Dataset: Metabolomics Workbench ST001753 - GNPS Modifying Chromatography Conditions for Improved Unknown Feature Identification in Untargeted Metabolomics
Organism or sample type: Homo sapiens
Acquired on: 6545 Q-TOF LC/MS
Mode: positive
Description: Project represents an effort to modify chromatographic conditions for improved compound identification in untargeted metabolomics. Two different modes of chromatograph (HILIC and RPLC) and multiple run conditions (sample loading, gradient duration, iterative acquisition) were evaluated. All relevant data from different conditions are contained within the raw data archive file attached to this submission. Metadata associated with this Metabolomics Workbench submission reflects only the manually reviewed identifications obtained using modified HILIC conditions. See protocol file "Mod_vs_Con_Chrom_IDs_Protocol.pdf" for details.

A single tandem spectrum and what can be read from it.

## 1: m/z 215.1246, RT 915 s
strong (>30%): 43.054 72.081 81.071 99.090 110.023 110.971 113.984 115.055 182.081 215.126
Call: Fragments with one fitting formula: 43.054 C3H7+. No formula scored well. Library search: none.
